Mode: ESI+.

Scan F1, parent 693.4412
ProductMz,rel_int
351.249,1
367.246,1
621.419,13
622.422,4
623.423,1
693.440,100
C33H66NaO13+; most likely C33H66O13 as [M+Na]+. No structure assigned. Another ion of the same compound would help confirm this. (p = 0.81). Retention time: 362 s.

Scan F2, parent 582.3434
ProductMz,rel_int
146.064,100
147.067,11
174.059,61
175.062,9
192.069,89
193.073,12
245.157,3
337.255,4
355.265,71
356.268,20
Ion formula C34H48NO7+; adduct and structure open. This scan alone may not settle the call. Some main peaks are unassigned, so the spectrum may be mixed. Retention time: 375 s.

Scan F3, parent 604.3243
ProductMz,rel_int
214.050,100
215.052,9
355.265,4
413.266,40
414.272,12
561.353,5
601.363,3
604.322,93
Tentative composition C34H47NNaO7+. (p = 0.64). Retention time: 379 s.
Possible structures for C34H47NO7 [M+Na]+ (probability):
CC(CCC(=O)O)C1CCC2C3C(O)CC4CC(OC(=O)CC5C(=O)Nc6ccccc65)CCC4(C)C3CC(O)C12C (in silico), p=23%
not listed, p=77%
Fragment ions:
413.266 C24H38NaO4+
604.322 precursor

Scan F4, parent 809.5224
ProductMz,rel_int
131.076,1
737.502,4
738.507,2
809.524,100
Tentative composition C39H78NaO15+. Another ion of the same compound would help confirm this. (p = 0.71). Retention time: 397 s.

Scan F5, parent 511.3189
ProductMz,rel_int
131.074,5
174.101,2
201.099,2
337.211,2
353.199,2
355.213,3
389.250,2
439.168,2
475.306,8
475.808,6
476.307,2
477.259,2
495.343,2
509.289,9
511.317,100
Ion formula C26H49NaO6P+; adduct and structure open. Another ion of the same compound would help confirm this. Retention time: 412 s.

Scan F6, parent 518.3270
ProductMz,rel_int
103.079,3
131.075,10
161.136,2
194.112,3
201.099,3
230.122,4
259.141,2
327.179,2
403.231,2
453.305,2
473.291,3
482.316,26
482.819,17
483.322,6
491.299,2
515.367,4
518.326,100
Tentative composition C26H49NO7P+. This scan alone may not settle the call. Retention time: 423 s.

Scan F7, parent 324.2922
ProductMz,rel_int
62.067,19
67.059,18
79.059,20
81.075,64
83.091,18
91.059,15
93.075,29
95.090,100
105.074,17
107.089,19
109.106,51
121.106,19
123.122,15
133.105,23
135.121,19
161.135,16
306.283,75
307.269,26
Tentative composition C20H38NO2+. This scan alone may not settle the call. Some main peaks are unassigned, so the spectrum may be mixed. Retention time: 437 s.

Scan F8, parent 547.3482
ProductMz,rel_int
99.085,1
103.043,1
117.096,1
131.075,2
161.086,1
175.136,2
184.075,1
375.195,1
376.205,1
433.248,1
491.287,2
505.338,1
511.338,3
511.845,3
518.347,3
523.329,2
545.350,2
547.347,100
Precursor loses C2H2O to 505.338, C4H8 to 491.287. Retention time: 441 s.

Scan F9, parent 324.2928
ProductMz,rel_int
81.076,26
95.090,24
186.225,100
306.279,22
Tentative composition C20H38NO2+. This scan alone may not settle the call. Some main peaks are unassigned, so the spectrum may be mixed. Retention time: 452 s.

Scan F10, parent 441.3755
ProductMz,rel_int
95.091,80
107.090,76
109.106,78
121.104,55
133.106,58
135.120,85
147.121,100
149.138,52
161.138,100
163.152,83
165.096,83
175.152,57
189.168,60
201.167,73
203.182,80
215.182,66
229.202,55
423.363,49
Tentative composition C30H49O2+. Some main peaks are unassigned, so the spectrum may be mixed. Retention time: 456 s.

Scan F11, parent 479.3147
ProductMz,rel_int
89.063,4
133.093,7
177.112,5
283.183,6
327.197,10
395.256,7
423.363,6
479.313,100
Tentative composition C29H44NaO4+. This scan alone may not settle the call. (p = 0.70). Retention time: 459 s.
Possible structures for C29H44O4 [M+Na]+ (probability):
Callystatin A, CCC(C=CC1CC=CC(=O)O1)=CC(C)CC=CC(C)=CC(C)C(=O)C(C)C(O)C(C)CC, p=26%
COc1cc(C)c(OC)c(CC=C(C)CCC=C(C)CCCC(C)C(=O)CC2OC2(C)C)c1, p=4%
not listed, p=70%
Fragment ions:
395.256 C24H36NaO3+
479.313 precursor

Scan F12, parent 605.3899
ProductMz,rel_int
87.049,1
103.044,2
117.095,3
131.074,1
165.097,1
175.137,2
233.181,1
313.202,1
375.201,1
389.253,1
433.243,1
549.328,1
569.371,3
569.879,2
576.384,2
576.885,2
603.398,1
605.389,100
Precursor loses 2 H2O to 569.371, C4H8 to 549.328. Retention time: 465 s.

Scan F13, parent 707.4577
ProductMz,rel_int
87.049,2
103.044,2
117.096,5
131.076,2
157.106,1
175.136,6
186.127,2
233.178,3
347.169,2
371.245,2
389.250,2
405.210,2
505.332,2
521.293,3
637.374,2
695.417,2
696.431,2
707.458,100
Tentative composition C34H68NaO13+. This scan alone may not settle the call. Retention time: 488 s.

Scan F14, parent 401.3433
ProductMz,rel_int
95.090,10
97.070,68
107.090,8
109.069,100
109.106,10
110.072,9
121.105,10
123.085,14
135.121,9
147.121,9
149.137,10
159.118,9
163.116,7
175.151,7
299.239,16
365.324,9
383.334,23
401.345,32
C27H45O2+; most likely C27H44O2 as [M+H]+. No structure assigned. Some main peaks are unassigned, so the spectrum may be mixed. Retention time: 491 s.

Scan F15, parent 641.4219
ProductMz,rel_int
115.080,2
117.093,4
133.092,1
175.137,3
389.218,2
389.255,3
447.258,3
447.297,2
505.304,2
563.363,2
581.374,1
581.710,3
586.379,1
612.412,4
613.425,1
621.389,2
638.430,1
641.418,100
Precursor loses CO to 613.425. Retention time: 494 s.

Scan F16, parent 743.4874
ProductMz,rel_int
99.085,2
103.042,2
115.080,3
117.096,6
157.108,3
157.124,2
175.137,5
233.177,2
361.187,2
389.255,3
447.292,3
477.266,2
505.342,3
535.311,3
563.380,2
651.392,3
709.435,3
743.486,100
Not annotated. Retention time: 511 s.

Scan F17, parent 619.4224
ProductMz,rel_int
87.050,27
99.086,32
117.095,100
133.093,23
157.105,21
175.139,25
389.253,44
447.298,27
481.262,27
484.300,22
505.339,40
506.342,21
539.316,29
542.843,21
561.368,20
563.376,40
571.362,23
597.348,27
Tentative composition C36H59O8+. Some main peaks are unassigned, so the spectrum may be mixed. Retention time: 516 s.

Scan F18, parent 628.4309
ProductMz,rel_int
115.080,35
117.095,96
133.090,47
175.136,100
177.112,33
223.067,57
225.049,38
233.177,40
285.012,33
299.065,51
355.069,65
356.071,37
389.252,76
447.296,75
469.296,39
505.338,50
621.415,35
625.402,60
Likely siloxane background ion. This scan alone may not settle the call. (p = 0.93). Retention time: 539 s.

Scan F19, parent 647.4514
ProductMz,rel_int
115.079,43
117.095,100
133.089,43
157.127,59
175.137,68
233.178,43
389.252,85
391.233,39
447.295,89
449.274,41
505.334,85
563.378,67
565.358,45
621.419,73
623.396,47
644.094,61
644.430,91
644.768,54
Tentative composition C36H64NaO8+. The call may need more than this one scan. Some main peaks are unassigned, so the spectrum may be mixed. Retention time: 588 s.

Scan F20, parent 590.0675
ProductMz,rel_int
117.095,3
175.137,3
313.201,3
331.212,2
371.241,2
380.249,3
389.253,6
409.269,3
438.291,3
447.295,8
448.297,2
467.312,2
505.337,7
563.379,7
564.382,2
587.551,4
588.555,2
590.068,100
Likely inorganic or metal-containing ion. This scan alone may not settle the call. (p = 0.78). Retention time: 605 s.

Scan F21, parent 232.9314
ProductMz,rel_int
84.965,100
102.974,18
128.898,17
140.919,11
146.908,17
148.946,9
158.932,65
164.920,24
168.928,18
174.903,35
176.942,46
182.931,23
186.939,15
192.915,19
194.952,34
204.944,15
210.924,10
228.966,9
Likely inorganic or metal-containing ion. (p = 0.80). Retention time: 749 s.

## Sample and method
Organism: Mus musculus
Instrument: impact
Preparation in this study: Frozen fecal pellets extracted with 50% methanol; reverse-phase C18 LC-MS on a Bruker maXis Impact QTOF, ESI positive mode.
Sample metadata: material: feces; treatment: Trypanosoma cruzi infection (CL+Luc); method: LC-MS C18 positive ESI, maXis Impact; health: Chagas disease (infected); extract: 50% methanol; latitude and longitude as deposited: 32.84 N, 117.26 W; time: day 10 post-infection; infection phase: post
MassIVE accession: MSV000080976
